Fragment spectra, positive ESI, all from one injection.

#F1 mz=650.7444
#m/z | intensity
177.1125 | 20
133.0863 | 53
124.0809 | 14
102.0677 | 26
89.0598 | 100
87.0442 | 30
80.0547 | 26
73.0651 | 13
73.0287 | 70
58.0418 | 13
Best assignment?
Small ions: 133.0863 C6H13O3+, 89.0598 C4H9O2+, 87.0442 C4H7O2+, 73.0651 C4H9O+, 73.0287 C3H5O2+. tR 4.3 min.

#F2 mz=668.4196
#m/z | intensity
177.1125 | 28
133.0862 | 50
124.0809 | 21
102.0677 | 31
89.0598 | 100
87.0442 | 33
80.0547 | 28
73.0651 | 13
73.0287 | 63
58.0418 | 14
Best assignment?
Small ions: 133.0862 C6H13O3+, 89.0598 C4H9O2+, 87.0442 C4H7O2+, 73.0651 C4H9O+, 73.0287 C3H5O2+. tR 4.3 min.

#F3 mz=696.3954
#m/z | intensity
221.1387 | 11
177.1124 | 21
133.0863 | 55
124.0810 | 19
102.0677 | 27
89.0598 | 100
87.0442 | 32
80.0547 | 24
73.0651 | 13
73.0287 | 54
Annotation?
Small ions: 133.0863 C6H13O3+, 89.0598 C4H9O2+, 87.0442 C4H7O2+, 73.0651 C4H9O+, 73.0287 C3H5O2+. tR 4.3 min.

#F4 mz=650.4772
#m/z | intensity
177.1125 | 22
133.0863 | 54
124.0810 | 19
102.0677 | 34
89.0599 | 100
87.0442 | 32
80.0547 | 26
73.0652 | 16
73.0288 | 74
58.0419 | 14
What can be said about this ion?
Small ions: 133.0863 C6H13O3+, 89.0599 C4H9O2+, 87.0442 C4H7O2+, 73.0652 C4H9O+, 73.0288 C3H5O2+. tR 4.3 min.

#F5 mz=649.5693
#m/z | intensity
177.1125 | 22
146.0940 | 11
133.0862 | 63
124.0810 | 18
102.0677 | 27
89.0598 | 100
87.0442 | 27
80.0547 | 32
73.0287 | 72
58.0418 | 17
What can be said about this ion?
Small ions: 133.0862 C6H13O3+, 89.0598 C4H9O2+, 87.0442 C4H7O2+, 73.0287 C3H5O2+. tR 4.3 min.

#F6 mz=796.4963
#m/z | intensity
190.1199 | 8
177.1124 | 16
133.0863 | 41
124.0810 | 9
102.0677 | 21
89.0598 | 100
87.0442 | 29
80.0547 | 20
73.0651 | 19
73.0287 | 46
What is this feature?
Small ions: 133.0863 C6H13O3+, 89.0598 C4H9O2+, 87.0442 C4H7O2+, 73.0651 C4H9O+, 73.0287 C3H5O2+. tR 4.3 min.

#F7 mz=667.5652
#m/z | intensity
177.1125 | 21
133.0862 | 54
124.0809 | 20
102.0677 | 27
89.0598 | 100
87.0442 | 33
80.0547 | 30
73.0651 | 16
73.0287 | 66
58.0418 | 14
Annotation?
Small ions: 133.0862 C6H13O3+, 89.0598 C4H9O2+, 87.0442 C4H7O2+, 73.0651 C4H9O+, 73.0287 C3H5O2+. tR 4.4 min.

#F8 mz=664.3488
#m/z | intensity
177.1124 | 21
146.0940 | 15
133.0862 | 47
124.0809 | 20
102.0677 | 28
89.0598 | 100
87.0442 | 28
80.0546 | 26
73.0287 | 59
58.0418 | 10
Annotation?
Small ions: 133.0862 C6H13O3+, 89.0598 C4H9O2+, 87.0442 C4H7O2+, 73.0287 C3H5O2+. tR 4.5 min.

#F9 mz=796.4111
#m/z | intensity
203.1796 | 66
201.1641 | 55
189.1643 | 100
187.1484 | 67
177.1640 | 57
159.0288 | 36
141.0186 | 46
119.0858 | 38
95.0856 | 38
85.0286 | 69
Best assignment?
Small ions: 141.0186 C6H5O4+, 119.0858 C9H11+, 95.0856 C7H11+, 85.0286 C4H5O2+. tR 4.6 min.

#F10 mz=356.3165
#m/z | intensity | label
310.2614 | 69 | 
309.2578 | 100 | 
238.2531 | 81 | C16H32N+
199.1485 | 15 | 
149.1328 | 31 | C11H17+
146.1049 | 18 | 
145.1014 | 82 | C11H13+
109.1013 | 17 | C8H13+
95.0856 | 23 | C7H11+
81.0701 | 23 | C6H9+
What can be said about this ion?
Tentative composition C21H42NO3+. Estimated probability 0.84. tR 4.7 min.

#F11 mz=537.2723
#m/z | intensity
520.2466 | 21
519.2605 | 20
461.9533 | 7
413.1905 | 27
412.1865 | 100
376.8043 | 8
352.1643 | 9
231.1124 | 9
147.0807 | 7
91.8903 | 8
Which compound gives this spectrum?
Mass differences fit NH3 to 520.2466, H2O to 519.2605. tR 4.8 min.

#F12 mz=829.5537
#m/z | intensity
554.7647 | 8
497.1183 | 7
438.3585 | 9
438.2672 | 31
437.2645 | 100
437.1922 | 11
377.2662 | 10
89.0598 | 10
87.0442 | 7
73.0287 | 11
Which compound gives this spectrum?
Small ions: 89.0598 C4H9O2+, 87.0442 C4H7O2+, 73.0287 C3H5O2+. tR 5.0 min.

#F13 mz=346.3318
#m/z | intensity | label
346.3318 | 100 | C20H44NO3+ (precursor)
298.3107 | 25 | C19H40NO+ (loss of CH4O2)
163.0754 | 16 | 
149.0599 | 11 | 
122.0814 | 6 | C4H12NO3+
90.9767 | 17 | 
88.0758 | 8 | C4H10NO+
80.9481 | 7 | 
74.0603 | 9 | C3H8NO+
56.0501 | 6 | C3H6N+
Best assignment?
Ion C20H44NO3+, likely [M+H]+ of C20H43NO3; structure open. Estimated probability 0.84. tR 5.3 min.
Candidates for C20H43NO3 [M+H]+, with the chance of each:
  0.43 N,N-bis(2-hydroxyethyl)hexadecan-1-amine oxide, CCCCCCCCCCCCCCCC[N+]([O-])(CCO)CCO
  0.57 not listed

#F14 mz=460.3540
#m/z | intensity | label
165.0914 | 26 | C10H13O2+
135.0807 | 18 | C9H11O+
123.1171 | 8 | C9H15+
120.0892 | 16 | 
119.0859 | 100 | C9H11+
109.1015 | 8 | C8H13+
95.0856 | 10 | C7H11+
91.8927 | 10 | 
91.8902 | 8 | 
69.0702 | 12 | C5H9+
Annotation?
Ion formula C27H46N3O3+; adduct and structure open. A better scan would help confirm this. Estimated probability 0.90. tR 6.3 min.

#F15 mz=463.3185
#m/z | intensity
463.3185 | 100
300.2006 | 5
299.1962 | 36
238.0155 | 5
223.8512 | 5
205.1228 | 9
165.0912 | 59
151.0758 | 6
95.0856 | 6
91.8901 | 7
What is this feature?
Small ions: 95.0856 C7H11+. tR 6.5 min.

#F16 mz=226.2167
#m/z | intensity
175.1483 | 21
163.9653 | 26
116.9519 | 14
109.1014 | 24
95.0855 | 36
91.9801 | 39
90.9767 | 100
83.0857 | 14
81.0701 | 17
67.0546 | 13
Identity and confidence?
Tentative composition C14H28NO+. This spectrum alone may not be enough to confirm it. Some main peaks are unassigned, so the spectrum may be mixed. tR 6.9 min.

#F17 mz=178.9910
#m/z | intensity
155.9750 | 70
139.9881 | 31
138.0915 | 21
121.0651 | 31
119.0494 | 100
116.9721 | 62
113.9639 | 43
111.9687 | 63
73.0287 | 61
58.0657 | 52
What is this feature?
Reads as inorganic or metal-containing ion. Estimated probability 0.80. tR 8.3 min.

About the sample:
Organism: Homo sapiens
MS platform: Q Exactive
Study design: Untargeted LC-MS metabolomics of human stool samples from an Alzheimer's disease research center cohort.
Material: stool
Dataset: U19 Stanford ADRC Samples
MassIVE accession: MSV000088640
